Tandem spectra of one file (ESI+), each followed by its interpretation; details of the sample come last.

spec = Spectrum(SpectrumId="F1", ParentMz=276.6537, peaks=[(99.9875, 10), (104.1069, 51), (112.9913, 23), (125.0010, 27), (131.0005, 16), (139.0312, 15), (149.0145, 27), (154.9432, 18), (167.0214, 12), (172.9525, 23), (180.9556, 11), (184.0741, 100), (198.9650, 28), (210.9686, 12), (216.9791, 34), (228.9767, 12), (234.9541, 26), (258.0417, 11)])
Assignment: Unknown. RT = 6.4 min

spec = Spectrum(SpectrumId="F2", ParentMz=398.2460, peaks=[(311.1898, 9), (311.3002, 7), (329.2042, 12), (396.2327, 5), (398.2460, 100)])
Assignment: The ion is C26H33NNaO+. Another ion of the same compound would help confirm this. RT = 7.5 min

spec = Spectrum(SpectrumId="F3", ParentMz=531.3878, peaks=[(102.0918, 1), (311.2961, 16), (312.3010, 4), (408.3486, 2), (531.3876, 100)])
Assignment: Ion C27H56NaO8+, likely [M+Na]+ of C27H56O8; structure open. Class: Organooxygen compounds. Another ion of the same compound would help confirm this. Estimated probability 0.71. RT = 7.5 min.
Fragment ions: 531.3876 = C27H56NaO8+ precursor | 311.2961 = C20H39O2+

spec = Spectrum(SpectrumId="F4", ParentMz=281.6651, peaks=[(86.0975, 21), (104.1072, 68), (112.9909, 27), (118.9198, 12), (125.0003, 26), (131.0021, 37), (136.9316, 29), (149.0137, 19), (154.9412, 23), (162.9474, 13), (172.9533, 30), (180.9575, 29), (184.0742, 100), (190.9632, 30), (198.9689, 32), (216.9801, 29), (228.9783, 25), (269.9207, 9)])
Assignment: Likely inorganic or metal-containing ion. This scan alone may not settle the call. Estimated probability 0.51. RT = 7.0 min

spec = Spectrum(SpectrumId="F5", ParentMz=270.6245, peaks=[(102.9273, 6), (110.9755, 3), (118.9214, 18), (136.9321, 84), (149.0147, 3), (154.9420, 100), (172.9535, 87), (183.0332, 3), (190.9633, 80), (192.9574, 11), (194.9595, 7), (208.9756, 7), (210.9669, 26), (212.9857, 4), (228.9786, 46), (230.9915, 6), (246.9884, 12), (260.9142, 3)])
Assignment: Likely inorganic or metal-containing ion. Estimated probability 0.80. RT = 6.2 min

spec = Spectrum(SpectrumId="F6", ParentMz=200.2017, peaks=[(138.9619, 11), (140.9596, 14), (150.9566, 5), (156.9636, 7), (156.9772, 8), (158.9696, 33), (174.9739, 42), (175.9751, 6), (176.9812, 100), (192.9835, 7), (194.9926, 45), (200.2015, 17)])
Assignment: Ion formula probably C12H26NO+. This scan alone may not settle the call. Much of the strong signal is not assigned to this ion. RT = 6.1 min

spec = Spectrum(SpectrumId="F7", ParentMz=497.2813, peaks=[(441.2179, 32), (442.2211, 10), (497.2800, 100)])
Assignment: [M+H]+ of C24H40N4O5S; best candidate, uncertain: Cc1c(C)c(S(=O)(=O)NC(N)=NCCCC(N)C(=O)OC(C)(C)C)c(C)c2c1OC(C)(C)CC2. This scan alone may not settle the call. Estimated probability 0.53. RT = 7.8 min.
Fragment ions: 497.2800 = C24H41N4O5S+ precursor | 441.2179 = C20H33N4O5S+
Structure candidates for C24H40N4O5S [M+H]+, most likely first: 0.53 Cc1c(C)c(S(=O)(=O)NC(N)=NCCCC(N)C(=O)OC(C)(C)C)c(C)c2c1OC(C)(C)CC2 | 0.47 something else

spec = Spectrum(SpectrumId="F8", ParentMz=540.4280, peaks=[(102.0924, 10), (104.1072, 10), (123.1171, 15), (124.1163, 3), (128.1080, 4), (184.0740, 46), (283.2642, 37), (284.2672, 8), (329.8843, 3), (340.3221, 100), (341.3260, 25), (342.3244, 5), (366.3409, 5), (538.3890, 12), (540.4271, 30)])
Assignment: Fragments with one fitting formula: 123.1171 C9H15+, 104.1072 C5H14NO+, 102.0924 C5H12NO+. RT = 7.4 min

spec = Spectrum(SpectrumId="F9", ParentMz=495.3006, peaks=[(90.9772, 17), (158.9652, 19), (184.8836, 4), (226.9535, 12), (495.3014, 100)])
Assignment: The ion is C29H45NaO3P+. Another ion of the same compound would help confirm this. RT = 9.2 min

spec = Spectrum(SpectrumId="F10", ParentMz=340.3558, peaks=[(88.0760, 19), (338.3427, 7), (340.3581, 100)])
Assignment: Ion C22H46NO+, likely [M+H]+ of C22H45NO; structure open. Estimated probability 0.93. RT = 9.4 min.
Fragment ions: 340.3581 = C22H46NO+ precursor | 88.0760 = C4H10NO+
Structure candidates for C22H45NO [M+H]+, most likely first: 0.15 4-octadecylmorpholine, CCCCCCCCCCCCCCCCCCN1CCOCC1 | 0.04 N-octadecylbutanamide, CCCCCCCCCCCCCCCCCCNC(=O)CCC | 0.81 something else

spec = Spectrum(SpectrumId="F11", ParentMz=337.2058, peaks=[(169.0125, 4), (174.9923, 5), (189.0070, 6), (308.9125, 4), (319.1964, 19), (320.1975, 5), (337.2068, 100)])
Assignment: Ion formula probably C19H30ClN2O+. This scan alone may not settle the call. RT = 8.0 min

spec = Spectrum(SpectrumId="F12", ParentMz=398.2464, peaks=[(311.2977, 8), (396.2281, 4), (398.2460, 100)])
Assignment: The ion is C26H33NNaO+. Another ion of the same compound would help confirm this. RT = 7.5 min

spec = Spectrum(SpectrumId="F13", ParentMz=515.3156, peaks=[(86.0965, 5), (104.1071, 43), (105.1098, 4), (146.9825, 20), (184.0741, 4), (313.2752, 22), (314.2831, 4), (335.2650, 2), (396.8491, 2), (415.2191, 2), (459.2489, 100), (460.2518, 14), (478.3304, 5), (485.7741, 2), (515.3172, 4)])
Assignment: Fragments with one fitting formula: 104.1071 C5H14NO+, 86.0965 C5H12N+. RT = 6.4 min

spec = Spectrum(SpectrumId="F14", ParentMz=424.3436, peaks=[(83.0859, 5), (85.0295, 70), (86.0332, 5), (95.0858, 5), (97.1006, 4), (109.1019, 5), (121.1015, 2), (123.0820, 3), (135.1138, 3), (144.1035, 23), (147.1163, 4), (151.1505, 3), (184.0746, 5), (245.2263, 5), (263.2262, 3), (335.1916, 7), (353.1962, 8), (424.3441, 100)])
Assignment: The ion is C25H46NO4+. This scan alone may not settle the call. Estimated probability 0.97. RT = 6.6 min.
Fragment ions: 424.3441 = C25H46NO4+ precursor | 245.2263 = C18H29+ | 109.1019 = C8H13+ | 97.1006 = C7H13+ | 95.0858 = C7H11+ | 85.0295 = C4H5O2+ | 83.0859 = C6H11+

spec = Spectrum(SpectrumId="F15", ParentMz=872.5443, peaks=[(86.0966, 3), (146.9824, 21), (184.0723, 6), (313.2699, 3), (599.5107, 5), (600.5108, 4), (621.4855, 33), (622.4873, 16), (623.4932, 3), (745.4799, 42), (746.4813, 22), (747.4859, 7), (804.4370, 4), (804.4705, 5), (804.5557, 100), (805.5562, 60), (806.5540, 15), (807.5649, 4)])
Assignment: Ion formula probably C47H80NNaO10P+. Another ion of the same compound would help confirm this. Estimated probability 0.52. RT = 9.2 min.
Fragment ions: 146.9824 = C2H5NaO4P+

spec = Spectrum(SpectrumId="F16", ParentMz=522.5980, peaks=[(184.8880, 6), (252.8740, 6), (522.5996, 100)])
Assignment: Ion formula probably C36H76N+. This scan alone may not settle the call. RT = 9.1 min

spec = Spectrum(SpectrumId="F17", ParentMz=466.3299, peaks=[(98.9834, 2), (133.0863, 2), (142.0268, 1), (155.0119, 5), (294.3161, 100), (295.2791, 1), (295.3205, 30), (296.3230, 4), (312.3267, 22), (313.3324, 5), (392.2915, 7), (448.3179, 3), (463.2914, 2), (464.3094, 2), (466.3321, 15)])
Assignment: Probably LPE O-18:1, C23H48NO6P, as [M+H]+. This scan alone may not settle the call. Estimated probability 0.84. RT = 7.2 min.
Fragment ions: 466.3321 = C23H49NO6P+ precursor | 312.3267 = C20H42NO+ | 294.3161 = C20H40N+ | 155.0119 = C3H8O5P+

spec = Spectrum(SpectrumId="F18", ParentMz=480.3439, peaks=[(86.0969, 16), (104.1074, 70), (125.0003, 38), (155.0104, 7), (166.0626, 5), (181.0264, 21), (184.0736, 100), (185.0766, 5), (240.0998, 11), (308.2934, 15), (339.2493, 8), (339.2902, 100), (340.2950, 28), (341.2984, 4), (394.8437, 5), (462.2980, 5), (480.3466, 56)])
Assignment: Ion C24H51NO6P+, likely [M+H]+ of C24H50NO6P; structure open. Class: Glycerophospholipids. Estimated probability 0.97. RT = 6.6 min.
Fragment ions: 480.3466 = C24H51NO6P+ precursor | 339.2902 = C21H39O3+ | 240.0998 = C8H19NO5P+ | 184.0736 = C5H15NO4P+ | 181.0264 = C5H10O5P+ | 166.0626 = C5H13NO3P+ | 155.0104 = C3H8O5P+ | 125.0003 = C2H6O4P+ | 104.1074 = C5H14NO+ | 86.0969 = C5H12N+

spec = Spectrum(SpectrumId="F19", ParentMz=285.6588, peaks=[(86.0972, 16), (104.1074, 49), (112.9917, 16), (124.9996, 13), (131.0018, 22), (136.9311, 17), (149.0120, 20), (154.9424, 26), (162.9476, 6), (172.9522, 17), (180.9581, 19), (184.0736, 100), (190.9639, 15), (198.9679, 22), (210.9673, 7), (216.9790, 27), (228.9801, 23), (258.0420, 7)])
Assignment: Likely inorganic or metal-containing ion. This scan alone may not settle the call. Estimated probability 0.78. RT = 6.4 min

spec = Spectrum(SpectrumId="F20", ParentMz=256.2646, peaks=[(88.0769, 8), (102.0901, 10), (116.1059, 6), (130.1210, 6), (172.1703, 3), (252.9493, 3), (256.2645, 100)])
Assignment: The ion is C16H34NO+. This scan alone may not settle the call. RT = 7.7 min

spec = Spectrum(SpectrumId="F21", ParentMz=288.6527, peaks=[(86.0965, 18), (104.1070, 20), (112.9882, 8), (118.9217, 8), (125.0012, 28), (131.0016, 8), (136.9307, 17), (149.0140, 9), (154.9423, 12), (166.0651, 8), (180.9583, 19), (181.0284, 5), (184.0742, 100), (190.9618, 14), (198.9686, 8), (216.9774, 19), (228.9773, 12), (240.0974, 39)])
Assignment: Fragments with one fitting formula: 86.0965 C5H12N+. RT = 6.3 min

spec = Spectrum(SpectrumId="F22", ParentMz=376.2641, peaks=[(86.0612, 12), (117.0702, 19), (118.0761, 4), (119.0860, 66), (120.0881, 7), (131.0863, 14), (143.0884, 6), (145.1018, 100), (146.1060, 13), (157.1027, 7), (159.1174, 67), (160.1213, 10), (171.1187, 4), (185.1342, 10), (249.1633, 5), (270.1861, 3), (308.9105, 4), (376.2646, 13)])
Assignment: Ion C26H34NO+, likely [M+H]+ of C26H33NO; structure open. Estimated probability 0.88. RT = 7.5 min.
Fragment ions: 376.2646 = C26H34NO+ precursor | 159.1174 = C12H15+ | 157.1027 = C12H13+ | 145.1018 = C11H13+ | 131.0863 = C10H11+ | 119.0860 = C9H11+ | 117.0702 = C9H9+ | 86.0612 = C4H8NO+

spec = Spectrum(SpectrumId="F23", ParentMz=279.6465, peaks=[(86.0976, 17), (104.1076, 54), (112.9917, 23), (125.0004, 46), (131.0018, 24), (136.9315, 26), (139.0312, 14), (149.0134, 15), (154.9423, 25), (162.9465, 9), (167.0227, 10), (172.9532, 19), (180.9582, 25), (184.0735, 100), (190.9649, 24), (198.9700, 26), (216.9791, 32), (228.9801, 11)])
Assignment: Not annotated. RT = 6.2 min

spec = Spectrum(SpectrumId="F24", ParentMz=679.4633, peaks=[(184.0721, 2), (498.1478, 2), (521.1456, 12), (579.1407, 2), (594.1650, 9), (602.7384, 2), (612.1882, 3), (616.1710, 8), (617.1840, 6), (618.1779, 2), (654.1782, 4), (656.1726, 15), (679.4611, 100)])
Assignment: The ion is C33H68NaO12+. Another ion of the same compound would help confirm this. RT = 5.9 min

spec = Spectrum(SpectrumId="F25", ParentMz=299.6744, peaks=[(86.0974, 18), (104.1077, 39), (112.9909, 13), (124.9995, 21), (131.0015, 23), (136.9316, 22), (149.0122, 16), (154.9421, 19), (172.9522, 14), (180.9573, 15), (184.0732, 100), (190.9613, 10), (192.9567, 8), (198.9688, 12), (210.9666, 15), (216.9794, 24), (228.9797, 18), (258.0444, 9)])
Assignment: Fragments with one fitting formula: 86.0974 C5H12N+. RT = 7.0 min

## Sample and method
Sample origin: Mus musculus
Acquired on: impact
Preparation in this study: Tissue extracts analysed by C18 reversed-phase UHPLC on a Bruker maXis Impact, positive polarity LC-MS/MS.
Method: C18 RP-UHPLC positive maXis Impact
Treatment: Candida colonization
Material: cervix
MassIVE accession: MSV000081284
